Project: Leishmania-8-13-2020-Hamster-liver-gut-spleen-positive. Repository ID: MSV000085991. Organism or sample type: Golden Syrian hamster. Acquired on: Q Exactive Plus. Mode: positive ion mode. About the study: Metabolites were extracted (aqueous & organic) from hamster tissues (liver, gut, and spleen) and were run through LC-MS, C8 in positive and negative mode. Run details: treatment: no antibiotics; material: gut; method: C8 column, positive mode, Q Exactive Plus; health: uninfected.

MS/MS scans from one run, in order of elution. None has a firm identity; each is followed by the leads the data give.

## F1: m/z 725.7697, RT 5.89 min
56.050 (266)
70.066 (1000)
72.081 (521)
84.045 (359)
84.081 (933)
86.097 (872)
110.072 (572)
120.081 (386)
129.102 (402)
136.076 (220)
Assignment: By mass alone: 120.081 C8H10N+, 110.072 C5H8N3+, 86.097 C5H12N+, 84.081 C5H10N+, 84.045 C4H6NO+, 72.081 C4H10N+, 70.066 C4H8N+, 56.050 C3H6N+. Commonly read as 120.081 (phenylalanine immonium), 110.072 (histidine immonium), 84.081 (lysine or pipecolate immonium), though other structures fit.

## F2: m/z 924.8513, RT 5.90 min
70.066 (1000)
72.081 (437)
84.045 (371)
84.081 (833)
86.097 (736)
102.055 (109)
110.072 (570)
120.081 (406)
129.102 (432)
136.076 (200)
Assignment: By mass alone: 120.081 C8H10N+, 110.072 C5H8N3+, 102.055 C4H8NO2+, 86.097 C5H12N+, 84.081 C5H10N+, 84.045 C4H6NO+, 72.081 C4H10N+, 70.066 C4H8N+. Commonly read as 120.081 (phenylalanine immonium), 110.072 (histidine immonium), 86.097 (leucine or isoleucine immonium), though other structures fit.

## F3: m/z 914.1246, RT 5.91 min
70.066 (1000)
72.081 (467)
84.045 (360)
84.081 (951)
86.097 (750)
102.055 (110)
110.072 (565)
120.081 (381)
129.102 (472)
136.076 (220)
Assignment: By mass alone: 120.081 C8H10N+, 110.072 C5H8N3+, 102.055 C4H8NO2+, 86.097 C5H12N+, 84.081 C5H10N+, 84.045 C4H6NO+, 72.081 C4H10N+, 70.066 C4H8N+. Commonly read as 120.081 (phenylalanine immonium), 110.072 (histidine immonium), 86.097 (leucine or isoleucine immonium), though other structures fit.

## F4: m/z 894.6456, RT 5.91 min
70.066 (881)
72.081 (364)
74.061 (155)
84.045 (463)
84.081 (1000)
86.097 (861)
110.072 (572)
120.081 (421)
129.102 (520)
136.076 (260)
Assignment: By mass alone: 120.081 C8H10N+, 110.072 C5H8N3+, 86.097 C5H12N+, 84.081 C5H10N+, 84.045 C4H6NO+, 74.061 C3H8NO+, 72.081 C4H10N+, 70.066 C4H8N+. Commonly read as 120.081 (phenylalanine immonium), 110.072 (histidine immonium), 86.097 (leucine or isoleucine immonium), though other structures fit.

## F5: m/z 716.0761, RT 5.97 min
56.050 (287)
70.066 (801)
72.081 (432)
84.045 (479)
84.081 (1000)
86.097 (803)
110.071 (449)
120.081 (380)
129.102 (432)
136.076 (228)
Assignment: By mass alone: 120.081 C8H10N+, 110.071 C5H8N3+, 86.097 C5H12N+, 84.081 C5H10N+, 84.045 C4H6NO+, 72.081 C4H10N+, 70.066 C4H8N+, 56.050 C3H6N+. Commonly read as 120.081 (phenylalanine immonium), 110.071 (histidine immonium), 86.097 (leucine or isoleucine immonium), though other structures fit.

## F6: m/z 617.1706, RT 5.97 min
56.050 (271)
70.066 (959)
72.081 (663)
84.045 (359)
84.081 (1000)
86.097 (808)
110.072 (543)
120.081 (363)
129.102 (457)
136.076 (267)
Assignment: By mass alone: 120.081 C8H10N+, 110.072 C5H8N3+, 86.097 C5H12N+, 84.081 C5H10N+, 84.045 C4H6NO+, 72.081 C4H10N+, 70.066 C4H8N+, 56.050 C3H6N+. Commonly read as 120.081 (phenylalanine immonium), 110.072 (histidine immonium), 86.097 (leucine or isoleucine immonium), though other structures fit.

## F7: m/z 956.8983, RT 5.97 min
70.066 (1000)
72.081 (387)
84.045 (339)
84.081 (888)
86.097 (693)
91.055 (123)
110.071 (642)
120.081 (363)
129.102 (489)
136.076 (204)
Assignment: By mass alone: 120.081 C8H10N+, 110.071 C5H8N3+, 91.055 C7H7+, 86.097 C5H12N+, 84.081 C5H10N+, 84.045 C4H6NO+, 72.081 C4H10N+, 70.066 C4H8N+. Commonly read as 120.081 (phenylalanine immonium), 110.071 (histidine immonium), 86.097 (leucine or isoleucine immonium), though other structures fit.

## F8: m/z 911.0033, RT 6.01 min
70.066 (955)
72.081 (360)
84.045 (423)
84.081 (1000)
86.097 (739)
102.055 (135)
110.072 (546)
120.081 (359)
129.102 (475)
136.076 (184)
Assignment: By mass alone: 120.081 C8H10N+, 110.072 C5H8N3+, 102.055 C4H8NO2+, 86.097 C5H12N+, 84.081 C5H10N+, 84.045 C4H6NO+, 72.081 C4H10N+, 70.066 C4H8N+. Commonly read as 120.081 (phenylalanine immonium), 110.072 (histidine immonium), 86.097 (leucine or isoleucine immonium), though other structures fit.

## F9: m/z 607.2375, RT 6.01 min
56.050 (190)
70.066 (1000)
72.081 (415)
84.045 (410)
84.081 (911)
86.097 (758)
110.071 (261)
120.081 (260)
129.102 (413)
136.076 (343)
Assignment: By mass alone: 120.081 C8H10N+, 110.071 C5H8N3+, 86.097 C5H12N+, 84.081 C5H10N+, 84.045 C4H6NO+, 72.081 C4H10N+, 70.066 C4H8N+, 56.050 C3H6N+. Commonly read as 120.081 (phenylalanine immonium), 110.071 (histidine immonium), 86.097 (leucine or isoleucine immonium), though other structures fit.

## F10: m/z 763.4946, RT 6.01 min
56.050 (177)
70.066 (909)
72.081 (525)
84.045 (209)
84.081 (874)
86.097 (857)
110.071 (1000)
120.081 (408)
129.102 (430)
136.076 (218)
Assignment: By mass alone: 120.081 C8H10N+, 110.071 C5H8N3+, 86.097 C5H12N+, 84.081 C5H10N+, 84.045 C4H6NO+, 72.081 C4H10N+, 70.066 C4H8N+, 56.050 C3H6N+. Commonly read as 120.081 (phenylalanine immonium), 110.071 (histidine immonium), 86.097 (leucine or isoleucine immonium), though other structures fit.

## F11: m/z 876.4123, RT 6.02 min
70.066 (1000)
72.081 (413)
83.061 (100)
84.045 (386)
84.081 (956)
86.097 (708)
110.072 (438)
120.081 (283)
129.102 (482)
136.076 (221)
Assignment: By mass alone: 120.081 C8H10N+, 110.072 C5H8N3+, 86.097 C5H12N+, 84.081 C5H10N+, 84.045 C4H6NO+, 83.061 C4H7N2+, 72.081 C4H10N+, 70.066 C4H8N+. Commonly read as 120.081 (phenylalanine immonium), 110.072 (histidine immonium), 86.097 (leucine or isoleucine immonium), though other structures fit.

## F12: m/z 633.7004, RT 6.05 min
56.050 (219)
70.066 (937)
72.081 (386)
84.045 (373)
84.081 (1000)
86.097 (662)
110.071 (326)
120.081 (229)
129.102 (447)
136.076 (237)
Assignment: Ranked ion formulas (unconfirmed): C43H89N2+, score 0.31. By mass alone: 120.081 C8H10N+, 110.071 C5H8N3+, 86.097 C5H12N+, 84.081 C5H10N+, 84.045 C4H6NO+, 72.081 C4H10N+, 70.066 C4H8N+, 56.050 C3H6N+. Commonly read as 120.081 (phenylalanine immonium), 110.071 (histidine immonium), 86.097 (leucine or isoleucine immonium), though other structures fit.

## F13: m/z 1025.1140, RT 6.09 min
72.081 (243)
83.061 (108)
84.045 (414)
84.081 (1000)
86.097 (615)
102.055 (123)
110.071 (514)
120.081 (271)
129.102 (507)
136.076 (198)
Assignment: By mass alone: 120.081 C8H10N+, 110.071 C5H8N3+, 102.055 C4H8NO2+, 86.097 C5H12N+, 84.081 C5H10N+, 84.045 C4H6NO+, 83.061 C4H7N2+, 72.081 C4H10N+. Commonly read as 120.081 (phenylalanine immonium), 110.071 (histidine immonium), 86.097 (leucine or isoleucine immonium), though other structures fit.

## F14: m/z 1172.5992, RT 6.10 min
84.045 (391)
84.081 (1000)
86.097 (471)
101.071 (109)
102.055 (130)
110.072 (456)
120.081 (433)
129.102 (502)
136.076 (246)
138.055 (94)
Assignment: By mass alone: 120.081 C8H10N+, 110.072 C5H8N3+, 102.055 C4H8NO2+, 101.071 C4H9N2O+, 86.097 C5H12N+, 84.081 C5H10N+, 84.045 C4H6NO+. Commonly read as 120.081 (phenylalanine immonium), 110.072 (histidine immonium), 86.097 (leucine or isoleucine immonium), though other structures fit.

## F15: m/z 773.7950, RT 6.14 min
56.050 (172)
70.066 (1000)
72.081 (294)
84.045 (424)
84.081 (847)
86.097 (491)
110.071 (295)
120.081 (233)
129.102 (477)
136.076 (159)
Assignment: By mass alone: 120.081 C8H10N+, 110.071 C5H8N3+, 86.097 C5H12N+, 84.081 C5H10N+, 84.045 C4H6NO+, 72.081 C4H10N+, 70.066 C4H8N+, 56.050 C3H6N+. Commonly read as 120.081 (phenylalanine immonium), 110.071 (histidine immonium), 86.097 (leucine or isoleucine immonium), though other structures fit.

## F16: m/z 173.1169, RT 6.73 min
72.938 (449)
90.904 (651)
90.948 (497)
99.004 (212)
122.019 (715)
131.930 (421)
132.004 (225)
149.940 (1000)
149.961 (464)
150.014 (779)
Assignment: Ion formula probably C9H17O3+. Another ion of the same compound would help confirm this. Much of the strong signal is not assigned to this ion.

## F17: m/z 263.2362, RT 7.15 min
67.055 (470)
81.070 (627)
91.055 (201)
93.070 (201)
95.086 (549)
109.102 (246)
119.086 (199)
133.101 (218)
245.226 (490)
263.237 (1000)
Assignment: The ion is C18H31O+. Class: Fatty Acyls.
Assigned peaks: 263.237 C18H31O+ (precursor); 245.226 C18H29+ (H2O lost); 133.101 C10H13+; 119.086 C9H11+; 109.102 C8H13+; 95.086 C7H11+; 93.070 C7H9+; 91.055 C7H7+; 81.070 C6H9+; 67.055 C5H7+

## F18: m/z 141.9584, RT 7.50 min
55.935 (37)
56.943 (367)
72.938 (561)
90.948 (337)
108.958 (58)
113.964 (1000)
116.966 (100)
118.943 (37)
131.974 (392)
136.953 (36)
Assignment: Reads as inorganic or metal-containing ion.
